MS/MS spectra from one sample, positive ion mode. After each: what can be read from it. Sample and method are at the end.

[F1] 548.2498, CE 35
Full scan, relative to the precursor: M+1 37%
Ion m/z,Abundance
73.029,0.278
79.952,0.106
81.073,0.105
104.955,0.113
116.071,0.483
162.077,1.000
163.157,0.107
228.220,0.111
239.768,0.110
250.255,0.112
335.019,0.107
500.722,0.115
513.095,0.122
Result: Fragments with one fitting formula: 162.077 C6H12NO4+, 116.071 C5H10NO2+, 73.029 C3H5O2+. Observed at 9.4 min.

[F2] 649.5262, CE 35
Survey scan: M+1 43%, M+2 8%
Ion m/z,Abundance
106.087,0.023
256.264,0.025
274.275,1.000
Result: Ranked ion formulas (unconfirmed): C37H69N4O5+ (score 0.69, explains 100%). If right, neutral C37H68N4O5, [M+H]+. Observed at 9.5 min.

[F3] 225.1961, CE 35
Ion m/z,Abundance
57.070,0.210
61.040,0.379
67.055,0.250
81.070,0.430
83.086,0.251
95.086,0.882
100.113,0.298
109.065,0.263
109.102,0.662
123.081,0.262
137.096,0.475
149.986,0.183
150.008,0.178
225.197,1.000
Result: Ion formula probably C13H25N2O+. The spectrum may be mixed. Observed at 9.5 min.
Peaks:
225.197: C13H25N2O+ precursor
137.096: C9H13O+ (loss of C4H12N2)
123.081: C8H11O+ (loss of C5H14N2)
109.102: C8H13+ (loss of C5H12N2O)
109.065: C7H9O+ (loss of C6H16N2)
100.113: C6H14N+ (loss of C7H11NO)
95.086: C7H11+ (loss of C6H14N2O)
83.086: C6H11+ (loss of C7H14N2O)
81.070: C6H9+ (loss of C7H16N2O)
67.055: C5H7+ (loss of C8H18N2O)
57.070: C4H9+ (loss of C9H16N2O)
Ranked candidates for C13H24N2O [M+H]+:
0.10 Dicyclohexylurea, O=C(NC1CCCCC1)NC1CCCCC1
0.90 not listed

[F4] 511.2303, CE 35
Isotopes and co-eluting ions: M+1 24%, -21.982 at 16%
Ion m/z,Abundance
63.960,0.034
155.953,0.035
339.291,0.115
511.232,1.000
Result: Ion formula probably C27H36NaO8+. This scan alone may not settle the call. Observed at 9.6 min.

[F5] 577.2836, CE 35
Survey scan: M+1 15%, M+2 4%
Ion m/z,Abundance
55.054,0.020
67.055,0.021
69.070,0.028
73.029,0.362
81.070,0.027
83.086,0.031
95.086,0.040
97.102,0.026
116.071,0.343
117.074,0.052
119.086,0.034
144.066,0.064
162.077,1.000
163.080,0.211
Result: Fragments with one fitting formula: 162.077 C6H12NO4+, 144.066 C6H10NO3+, 116.071 C5H10NO2+, 73.029 C3H5O2+. Observed at 9.7 min.

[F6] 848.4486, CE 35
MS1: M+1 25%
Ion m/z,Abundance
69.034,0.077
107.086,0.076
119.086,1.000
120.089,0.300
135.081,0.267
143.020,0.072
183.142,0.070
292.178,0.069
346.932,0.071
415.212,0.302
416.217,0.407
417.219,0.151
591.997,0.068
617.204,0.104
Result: Fragments with one fitting formula: 135.081 C9H11O+, 119.086 C9H11+, 107.086 C8H11+, 69.034 C4H5O+. Observed at 9.7 min.

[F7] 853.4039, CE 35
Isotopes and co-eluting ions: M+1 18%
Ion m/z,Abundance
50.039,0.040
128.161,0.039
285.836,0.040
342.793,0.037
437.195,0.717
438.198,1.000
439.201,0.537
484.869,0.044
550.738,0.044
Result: Ion formula probably C48H60NaO12+. What was isolated is the M+2 isotope of that ion. Observed at 9.7 min.

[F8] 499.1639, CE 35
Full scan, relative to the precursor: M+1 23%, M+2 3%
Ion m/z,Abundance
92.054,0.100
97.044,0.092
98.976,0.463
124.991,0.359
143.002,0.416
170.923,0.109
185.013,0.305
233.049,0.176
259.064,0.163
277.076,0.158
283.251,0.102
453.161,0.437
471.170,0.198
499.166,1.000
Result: Neutral losses: CO to 471.170, CH2O2 to 453.161. Observed at 9.7 min.

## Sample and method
Source: Vibrio cholerae
MS platform: Thermo Fusion Orbitrap
This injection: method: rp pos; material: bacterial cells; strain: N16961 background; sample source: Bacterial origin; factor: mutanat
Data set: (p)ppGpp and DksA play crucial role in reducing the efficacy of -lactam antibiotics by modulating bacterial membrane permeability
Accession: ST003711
